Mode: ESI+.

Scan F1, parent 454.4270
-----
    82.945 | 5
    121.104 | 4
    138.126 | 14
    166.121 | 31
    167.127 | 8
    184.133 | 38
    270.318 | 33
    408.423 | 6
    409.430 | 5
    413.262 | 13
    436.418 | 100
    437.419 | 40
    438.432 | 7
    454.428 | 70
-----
The ion is C28H56NO3+. A better scan would help confirm this. Observed at 5.9 min.

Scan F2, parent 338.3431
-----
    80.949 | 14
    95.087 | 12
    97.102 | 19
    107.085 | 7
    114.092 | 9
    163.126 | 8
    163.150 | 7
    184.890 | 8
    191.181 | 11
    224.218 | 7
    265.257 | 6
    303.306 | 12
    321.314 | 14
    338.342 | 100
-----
Likely the lipid FA 22:1 amide (C22H43NO, [M+H]+). Observed at 5.9 min.

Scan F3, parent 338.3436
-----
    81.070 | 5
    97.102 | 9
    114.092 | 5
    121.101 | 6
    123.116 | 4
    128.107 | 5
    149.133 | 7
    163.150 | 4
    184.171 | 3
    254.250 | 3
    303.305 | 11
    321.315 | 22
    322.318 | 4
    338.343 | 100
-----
Likely the lipid FA 22:1 amide (C22H43NO, [M+H]+). A better scan would help confirm this. Observed at 5.9 min.
Peak assignments: m/z 338.343 C22H44NO+ (precursor) | m/z 321.315 C22H41O+ | m/z 303.305 C22H39+ | m/z 149.133 C11H17+ | m/z 128.107 C7H14NO+ | m/z 123.116 C9H15+ | m/z 121.101 C9H13+ | m/z 114.092 C6H12NO+ | m/z 97.102 C7H13+ | m/z 81.070 C6H9+

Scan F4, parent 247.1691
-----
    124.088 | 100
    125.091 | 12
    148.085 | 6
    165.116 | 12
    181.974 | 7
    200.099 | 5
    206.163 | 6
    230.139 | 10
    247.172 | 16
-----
Ion formula probably C12H19N6+. A better scan would help confirm this. Observed at 5.9 min.
Peak assignments: m/z 230.139 C12H16N5+ | m/z 148.085 C8H10N3+ | m/z 124.088 C6H10N3+

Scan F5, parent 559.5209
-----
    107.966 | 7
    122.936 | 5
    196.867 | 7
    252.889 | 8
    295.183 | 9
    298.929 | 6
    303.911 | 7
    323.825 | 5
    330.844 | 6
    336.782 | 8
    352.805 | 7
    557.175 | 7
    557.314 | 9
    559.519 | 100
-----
Ion formula probably C34H68N2NaO2+. Another ion of the same compound would help confirm this. Observed at 6.0 min.

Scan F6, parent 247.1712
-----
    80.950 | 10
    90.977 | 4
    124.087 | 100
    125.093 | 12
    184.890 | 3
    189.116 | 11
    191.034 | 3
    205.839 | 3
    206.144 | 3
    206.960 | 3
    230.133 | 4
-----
Ion formula probably C16H23O2+. A better scan would help confirm this. Observed at 6.0 min.

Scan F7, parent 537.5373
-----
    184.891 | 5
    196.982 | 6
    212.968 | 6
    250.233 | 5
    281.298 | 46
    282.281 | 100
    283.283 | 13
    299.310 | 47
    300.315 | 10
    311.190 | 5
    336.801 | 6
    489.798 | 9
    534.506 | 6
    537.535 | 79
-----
The ion is C34H69N2O2+. A better scan would help confirm this. Observed at 6.0 min.

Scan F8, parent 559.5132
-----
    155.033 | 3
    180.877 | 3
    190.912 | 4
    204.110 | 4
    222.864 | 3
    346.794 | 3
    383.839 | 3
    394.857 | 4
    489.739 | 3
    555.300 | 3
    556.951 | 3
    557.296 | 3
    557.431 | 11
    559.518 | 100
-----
Ion formula probably C34H68N2NaO2+. Another ion of the same compound would help confirm this. Observed at 6.0 min.

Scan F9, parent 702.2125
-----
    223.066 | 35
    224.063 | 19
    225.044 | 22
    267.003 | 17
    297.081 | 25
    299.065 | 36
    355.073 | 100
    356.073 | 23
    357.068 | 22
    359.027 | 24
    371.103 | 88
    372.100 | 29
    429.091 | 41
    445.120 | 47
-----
Reads as siloxane background ion. Observed at 6.1 min.

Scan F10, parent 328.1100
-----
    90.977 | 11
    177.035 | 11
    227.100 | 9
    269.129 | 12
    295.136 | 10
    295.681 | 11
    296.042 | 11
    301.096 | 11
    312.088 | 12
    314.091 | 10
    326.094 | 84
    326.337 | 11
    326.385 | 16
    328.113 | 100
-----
Mass differences fit HCN to 301.096. Candidate ion formulas, none certain: C17H18N3O2S+ 0.20. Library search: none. Observed at 6.1 min.

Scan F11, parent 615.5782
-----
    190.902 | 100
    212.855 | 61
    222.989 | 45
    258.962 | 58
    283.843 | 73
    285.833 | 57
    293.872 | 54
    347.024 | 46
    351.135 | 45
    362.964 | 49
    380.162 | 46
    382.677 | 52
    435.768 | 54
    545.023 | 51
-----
Ion formula probably C38H76N2NaO2+. Another ion of the same compound would help confirm this. Some main peaks are unassigned, so the spectrum may be mixed. Observed at 6.3 min.

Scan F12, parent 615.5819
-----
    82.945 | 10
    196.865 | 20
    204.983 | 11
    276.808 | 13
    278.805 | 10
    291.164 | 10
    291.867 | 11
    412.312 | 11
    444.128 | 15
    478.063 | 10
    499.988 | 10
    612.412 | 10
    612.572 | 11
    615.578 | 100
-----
Ion formula probably C38H76N2NaO2+. Another ion of the same compound would help confirm this. Some main peaks are unassigned, so the spectrum may be mixed. Observed at 6.3 min.

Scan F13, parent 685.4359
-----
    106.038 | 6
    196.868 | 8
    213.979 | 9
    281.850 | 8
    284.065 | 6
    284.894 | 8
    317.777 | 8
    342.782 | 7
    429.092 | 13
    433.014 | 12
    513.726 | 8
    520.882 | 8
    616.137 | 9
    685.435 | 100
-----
The ion is C42H63NaO4P+. Another ion of the same compound would help confirm this. Observed at 6.3 min.

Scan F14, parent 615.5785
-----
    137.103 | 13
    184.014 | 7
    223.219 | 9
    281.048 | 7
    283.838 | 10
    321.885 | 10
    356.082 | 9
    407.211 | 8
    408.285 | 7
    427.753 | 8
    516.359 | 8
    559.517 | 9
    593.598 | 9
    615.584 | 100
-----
Ion formula probably C38H76N2NaO2+. Another ion of the same compound would help confirm this. Observed at 6.3 min.

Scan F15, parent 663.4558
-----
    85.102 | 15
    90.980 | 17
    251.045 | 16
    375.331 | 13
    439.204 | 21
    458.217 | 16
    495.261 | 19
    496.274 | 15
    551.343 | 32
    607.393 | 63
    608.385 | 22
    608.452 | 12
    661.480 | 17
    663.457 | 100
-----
The ion is C42H64O4P+. A better scan would help confirm this. Observed at 6.3 min.

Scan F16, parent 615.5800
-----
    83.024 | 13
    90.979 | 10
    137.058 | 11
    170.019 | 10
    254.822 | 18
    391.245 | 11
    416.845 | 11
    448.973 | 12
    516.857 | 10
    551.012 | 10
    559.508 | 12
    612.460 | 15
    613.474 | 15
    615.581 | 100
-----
Ion formula probably C38H76N2NaO2+. Another ion of the same compound would help confirm this. Observed at 6.3 min.

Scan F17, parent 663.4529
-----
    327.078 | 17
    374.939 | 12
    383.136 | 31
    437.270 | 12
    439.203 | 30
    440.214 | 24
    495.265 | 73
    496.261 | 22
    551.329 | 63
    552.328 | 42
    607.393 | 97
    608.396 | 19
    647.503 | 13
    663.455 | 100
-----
Ion C42H64O4P+, likely [M+H]+ of C42H63O4P; structure open. Class: Organic phosphoric acids and derivatives. Observed at 6.3 min.
Candidates for C42H63O4P [M+H]+, with the chance of each: Tris(2,4-di-tert-butylphenyl)phosphate, CC(C)(C)c1ccc(OP(=O)(Oc2ccc(C(C)(C)C)cc2C(C)(C)C)Oc2ccc(C(C)(C)C)cc2C(C)(C)C)c(C(C)(C)C)c1 (45%) | tris(2,6-ditert-butylphenyl) phosphate, CC(C)(C)c1cccc(C(C)(C)C)c1OP(=O)(Oc1c(C(C)(C)C)cccc1C(C)(C)C)Oc1c(C(C)(C)C)cccc1C(C)(C)C (5%) | tris(2,5-ditert-butylphenyl) phosphate, CC(C)(C)c1ccc(C(C)(C)C)c(OP(=O)(Oc2cc(C(C)(C)C)ccc2C(C)(C)C)Oc2cc(C(C)(C)C)ccc2C(C)(C)C)c1 (4%) | CC(C)(C)c1cc(OP(=O)(Oc2ccc(C(C)(C)C)cc2C(C)(C)C)Oc2ccc(C(C)(C)C)cc2C(C)(C)C)cc(C(C)(C)C)c1 (4%) | other (42%)
Peak assignments: m/z 663.455 C42H64O4P+ (precursor) | m/z 607.393 C38H56O4P+ | m/z 551.329 C34H48O4P+ | m/z 495.265 C30H40O4P+ | m/z 439.203 C26H32O4P+ | m/z 383.136 C22H24O4P+

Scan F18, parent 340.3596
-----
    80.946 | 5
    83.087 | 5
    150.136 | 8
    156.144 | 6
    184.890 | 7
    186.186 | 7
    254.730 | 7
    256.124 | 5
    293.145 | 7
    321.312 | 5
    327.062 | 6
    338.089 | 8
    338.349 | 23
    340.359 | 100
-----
Ion formula probably C22H46NO+. A better scan would help confirm this. Observed at 6.3 min.

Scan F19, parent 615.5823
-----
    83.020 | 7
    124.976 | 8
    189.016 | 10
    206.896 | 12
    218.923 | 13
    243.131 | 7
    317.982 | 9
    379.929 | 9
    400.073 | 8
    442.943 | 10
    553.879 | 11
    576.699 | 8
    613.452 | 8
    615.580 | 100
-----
Ion formula probably C38H76N2NaO2+. Another ion of the same compound would help confirm this. Observed at 6.3 min.

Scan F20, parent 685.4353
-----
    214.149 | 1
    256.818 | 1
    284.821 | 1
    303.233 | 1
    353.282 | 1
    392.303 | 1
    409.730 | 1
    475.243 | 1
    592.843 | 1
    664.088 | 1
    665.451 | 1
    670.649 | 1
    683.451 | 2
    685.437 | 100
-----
The ion is C42H63NaO4P+. Another ion of the same compound would help confirm this. Observed at 6.3 min.

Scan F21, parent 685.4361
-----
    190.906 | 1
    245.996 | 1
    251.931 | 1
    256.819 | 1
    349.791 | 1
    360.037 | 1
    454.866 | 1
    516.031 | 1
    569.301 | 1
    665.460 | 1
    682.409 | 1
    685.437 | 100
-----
The ion is C42H63NaO4P+. Another ion of the same compound would help confirm this. Observed at 6.4 min.

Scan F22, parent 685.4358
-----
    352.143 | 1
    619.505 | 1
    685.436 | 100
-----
The ion is C42H63NaO4P+. Another ion of the same compound would help confirm this. Observed at 6.4 min.

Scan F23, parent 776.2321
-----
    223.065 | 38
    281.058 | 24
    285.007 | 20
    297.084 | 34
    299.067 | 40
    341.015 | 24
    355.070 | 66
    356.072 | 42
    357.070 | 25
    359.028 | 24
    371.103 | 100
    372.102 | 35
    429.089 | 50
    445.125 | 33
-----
Reads as siloxane background ion. Observed at 6.4 min.

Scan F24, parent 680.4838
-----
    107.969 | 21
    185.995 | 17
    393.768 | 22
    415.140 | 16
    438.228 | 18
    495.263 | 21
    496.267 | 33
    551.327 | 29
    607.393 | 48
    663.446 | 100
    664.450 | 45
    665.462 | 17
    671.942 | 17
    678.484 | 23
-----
Ion formula probably C42H67NO4P+. A better scan would help confirm this. Observed at 6.4 min.
Peak assignments: m/z 663.446 C42H64O4P+ | m/z 607.393 C38H56O4P+ | m/z 551.327 C34H48O4P+ | m/z 495.263 C30H40O4P+ | m/z 185.995 C6H5NO4P+

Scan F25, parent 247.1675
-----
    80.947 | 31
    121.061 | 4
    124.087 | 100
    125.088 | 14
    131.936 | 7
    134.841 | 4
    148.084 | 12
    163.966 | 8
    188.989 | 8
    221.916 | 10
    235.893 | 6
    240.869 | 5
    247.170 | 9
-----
Ion formula probably C12H19N6+. A better scan would help confirm this. Observed at 6.5 min.
Peak assignments: m/z 124.087 C6H10N3+

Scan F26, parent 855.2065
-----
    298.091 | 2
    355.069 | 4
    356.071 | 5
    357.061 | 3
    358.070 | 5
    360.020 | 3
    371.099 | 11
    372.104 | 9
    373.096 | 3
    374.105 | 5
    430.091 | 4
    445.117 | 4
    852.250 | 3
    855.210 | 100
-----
Reads as siloxane background ion. A better scan would help confirm this. Observed at 6.8 min.

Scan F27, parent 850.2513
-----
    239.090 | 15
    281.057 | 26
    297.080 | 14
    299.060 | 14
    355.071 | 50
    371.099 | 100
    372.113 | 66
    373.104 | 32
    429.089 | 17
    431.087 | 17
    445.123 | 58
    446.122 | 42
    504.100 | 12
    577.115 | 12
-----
Reads as siloxane background ion. A better scan would help confirm this. Observed at 6.8 min.

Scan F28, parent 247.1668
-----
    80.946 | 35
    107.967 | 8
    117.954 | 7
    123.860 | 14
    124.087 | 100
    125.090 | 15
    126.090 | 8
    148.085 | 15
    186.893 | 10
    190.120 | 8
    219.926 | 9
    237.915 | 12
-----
Ion formula probably C12H19N6+. A better scan would help confirm this. Observed at 6.9 min.
Peak assignments: m/z 148.085 C8H10N3+ | m/z 124.087 C6H10N3+

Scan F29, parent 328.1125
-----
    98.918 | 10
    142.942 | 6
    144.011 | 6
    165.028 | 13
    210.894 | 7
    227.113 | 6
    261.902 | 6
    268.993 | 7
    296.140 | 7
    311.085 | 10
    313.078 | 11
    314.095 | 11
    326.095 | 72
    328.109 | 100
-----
Mass differences fit NH3 to 311.085. Candidate ion formulas, none certain: C13H18N3O7+ 0.42. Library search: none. Observed at 7.0 min.

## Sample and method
Organism or sample type: Homo sapiens
MS platform: maXis
Sample: run type: standard
Project: DrugMetabolism
